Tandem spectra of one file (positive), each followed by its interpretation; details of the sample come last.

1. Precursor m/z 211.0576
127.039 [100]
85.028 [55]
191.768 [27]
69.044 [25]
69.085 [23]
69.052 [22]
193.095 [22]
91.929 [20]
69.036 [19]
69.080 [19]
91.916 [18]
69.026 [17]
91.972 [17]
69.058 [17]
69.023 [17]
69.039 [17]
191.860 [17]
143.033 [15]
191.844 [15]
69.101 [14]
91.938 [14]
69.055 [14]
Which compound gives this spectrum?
Best ion formula, uncertain: C8H12NaO5+. This ion alone may not settle the call. Some main peaks are unassigned, so the spectrum may be mixed. tR 4.1 min.

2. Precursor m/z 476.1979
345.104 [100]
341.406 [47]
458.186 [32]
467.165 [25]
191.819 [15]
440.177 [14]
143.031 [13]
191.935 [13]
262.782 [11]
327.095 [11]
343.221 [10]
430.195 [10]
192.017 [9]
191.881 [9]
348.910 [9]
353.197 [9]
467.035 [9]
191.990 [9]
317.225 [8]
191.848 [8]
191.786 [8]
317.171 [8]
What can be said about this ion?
Neutral losses: H2O to 458.186, 2 H2O to 440.177. tR 3.6 min.

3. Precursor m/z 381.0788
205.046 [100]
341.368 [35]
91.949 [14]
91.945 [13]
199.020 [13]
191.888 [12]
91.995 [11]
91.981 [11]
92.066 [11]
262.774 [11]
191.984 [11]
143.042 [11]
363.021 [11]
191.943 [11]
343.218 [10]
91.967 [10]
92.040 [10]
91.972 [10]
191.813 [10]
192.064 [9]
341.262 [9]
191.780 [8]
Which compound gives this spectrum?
Best ion formula, uncertain: C15H18NaO10+. Some main peaks are unassigned, so the spectrum may be mixed. tR 2.9 min.

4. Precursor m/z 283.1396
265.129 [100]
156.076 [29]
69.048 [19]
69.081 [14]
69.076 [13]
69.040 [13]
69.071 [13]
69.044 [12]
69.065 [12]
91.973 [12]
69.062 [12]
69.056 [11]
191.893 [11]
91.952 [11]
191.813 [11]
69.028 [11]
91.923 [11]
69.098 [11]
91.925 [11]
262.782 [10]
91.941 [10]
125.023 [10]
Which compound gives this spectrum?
Ranked ion formulas (unconfirmed): C12H19N4O4+ 0.36. Neutral losses: H2O to 265.129. tR 1.4 min.

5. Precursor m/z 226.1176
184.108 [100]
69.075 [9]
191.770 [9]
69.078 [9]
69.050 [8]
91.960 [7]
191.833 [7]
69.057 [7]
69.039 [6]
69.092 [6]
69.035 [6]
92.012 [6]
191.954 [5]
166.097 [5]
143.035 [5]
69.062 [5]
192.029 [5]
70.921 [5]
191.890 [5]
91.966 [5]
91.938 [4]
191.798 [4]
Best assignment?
Neutral losses: C2H2O to 184.108. tR 3.2 min.

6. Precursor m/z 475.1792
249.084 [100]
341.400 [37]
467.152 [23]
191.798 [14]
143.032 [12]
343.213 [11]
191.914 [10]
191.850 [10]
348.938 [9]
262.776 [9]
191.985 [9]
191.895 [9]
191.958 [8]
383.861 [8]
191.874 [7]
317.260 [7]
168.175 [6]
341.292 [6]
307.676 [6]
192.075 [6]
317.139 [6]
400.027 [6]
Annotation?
Best ion formula, uncertain: C20H28N4NaO8+. This ion alone may not settle the call. (p = 0.60). tR 2.5 min.
Fragment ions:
- 143.032: C5H4N4Na+
- 192.075: C7H11N3NaO2+
- 249.084: C10H14N2NaO4+

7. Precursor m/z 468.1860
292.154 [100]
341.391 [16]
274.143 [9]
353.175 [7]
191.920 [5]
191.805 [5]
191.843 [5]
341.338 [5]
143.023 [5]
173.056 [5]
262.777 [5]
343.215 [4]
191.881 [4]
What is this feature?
Best ion formula, uncertain: C22H30NO10+. (p = 0.85). tR 1.6 min.
Fragment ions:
- 274.143: C16H20NO3+
- 292.154: C16H22NO4+

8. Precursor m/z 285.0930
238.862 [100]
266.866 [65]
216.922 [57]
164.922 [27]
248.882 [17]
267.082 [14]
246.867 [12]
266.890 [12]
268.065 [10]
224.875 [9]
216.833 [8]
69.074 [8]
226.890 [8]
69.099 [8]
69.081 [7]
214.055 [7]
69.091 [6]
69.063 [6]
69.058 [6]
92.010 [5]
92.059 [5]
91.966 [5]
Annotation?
Neutral losses: NH3 to 268.065, H2O to 267.082. tR 0.9 min.

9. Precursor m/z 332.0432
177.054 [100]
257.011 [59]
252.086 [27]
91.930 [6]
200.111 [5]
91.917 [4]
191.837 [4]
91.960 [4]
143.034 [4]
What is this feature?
Best ion formula, uncertain: C12H14NO8S+. (p = 0.71). tR 4.4 min.
Fragment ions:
- 143.034: C6H7O4+
- 177.054: C10H9O3+
- 252.086: C12H14NO5+ loss of SO3
- 257.011: C10H9O6S+ loss of C2H5NO2

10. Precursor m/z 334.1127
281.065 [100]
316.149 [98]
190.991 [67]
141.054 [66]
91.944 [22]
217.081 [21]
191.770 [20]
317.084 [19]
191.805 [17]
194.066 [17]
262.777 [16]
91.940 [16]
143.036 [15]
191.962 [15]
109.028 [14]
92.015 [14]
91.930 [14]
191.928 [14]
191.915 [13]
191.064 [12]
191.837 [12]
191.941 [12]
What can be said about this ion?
Not annotated. tR 1.8 min.

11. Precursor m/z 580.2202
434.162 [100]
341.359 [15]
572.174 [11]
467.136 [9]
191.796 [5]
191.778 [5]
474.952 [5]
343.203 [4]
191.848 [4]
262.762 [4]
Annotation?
C22H39NNaO15+; most likely C22H39NO15 as [M+Na]+. No structure assigned. Class: Organooxygen compounds. This ion alone may not settle the call. (p = 0.85). tR 1.9 min.
Fragment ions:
- 434.162: C16H29NNaO11+
- 467.136: C16H28NaO14+

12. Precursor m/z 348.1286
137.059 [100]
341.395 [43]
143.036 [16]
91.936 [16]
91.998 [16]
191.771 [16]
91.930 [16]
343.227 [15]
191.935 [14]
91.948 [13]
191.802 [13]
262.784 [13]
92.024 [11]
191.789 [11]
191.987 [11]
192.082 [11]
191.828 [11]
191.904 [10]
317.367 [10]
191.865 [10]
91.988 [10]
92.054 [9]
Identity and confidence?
Best ion formula, uncertain: C14H22NO9+. Some main peaks are unassigned, so the spectrum may be mixed. tR 2.2 min.

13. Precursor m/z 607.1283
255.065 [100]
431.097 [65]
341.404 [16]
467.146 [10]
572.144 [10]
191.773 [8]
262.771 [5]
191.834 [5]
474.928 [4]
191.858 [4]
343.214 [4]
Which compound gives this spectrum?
Best ion formula, uncertain: C27H27O16+. (p = 0.81). tR 4.3 min.
Fragment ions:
- 255.065: C15H11O4+
- 431.097: C21H19O10+
Possible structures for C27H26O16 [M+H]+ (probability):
- Daidzein diglucuronide, O=C(O)C1OC(Oc2ccc(-c3coc4cc(OC5OC(C(=O)O)C(O)C(O)C5O)ccc4c3=O)cc2)C(O)C(O)C1O (0.14)
- none of these (0.86)

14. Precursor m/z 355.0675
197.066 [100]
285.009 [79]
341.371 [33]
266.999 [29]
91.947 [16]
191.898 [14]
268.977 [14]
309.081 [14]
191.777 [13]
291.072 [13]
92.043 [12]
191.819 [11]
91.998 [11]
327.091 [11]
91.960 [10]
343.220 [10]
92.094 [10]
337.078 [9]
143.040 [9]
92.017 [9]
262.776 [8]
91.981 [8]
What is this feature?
Best ion formula, uncertain: C10H22NaO8P2+. This ion alone may not settle the call. Some main peaks are unassigned, so the spectrum may be mixed. tR 3.0 min.

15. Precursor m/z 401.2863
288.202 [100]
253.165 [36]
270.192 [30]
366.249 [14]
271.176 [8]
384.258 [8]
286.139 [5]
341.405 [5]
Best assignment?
[M+H]+ of C18H36N6O4; probably leucylisoleucylarginine, CCC(C)C(NC(=O)C(N)CC(C)C)C(=O)NC(CCCN=C(N)N)C(=O)O or a near isomer. (p = 0.72). tR 4.7 min.
Fragment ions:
- 253.165: C12H21N4O2+
- 270.192: C12H24N5O2+
- 271.176: C12H23N4O3+
- 288.202: C12H26N5O3+
- 366.249: C18H32N5O3+ loss of H2O + NH3
- 384.258: C18H34N5O4+ loss of NH3

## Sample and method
Sample origin: Homo sapiens
Instrument: LTQ Orbitrap
Study design: Postprandial urine metabolomics in a randomized, single-blinded, two-arm trial of bilberry (Vaccinium myrtillus) and blueberry (Vaccinium corymbosum) supplements. Urine was collected at baseline and several times after intake to follow metabolite kinetics. The data were used to test feature-based molecular networking with nutrition-specific spectral libraries.
Time: 48 h
Method: positive ionization, DDA, LTQ Orbitrap
Treatment: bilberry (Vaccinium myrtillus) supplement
Material: urine
Project: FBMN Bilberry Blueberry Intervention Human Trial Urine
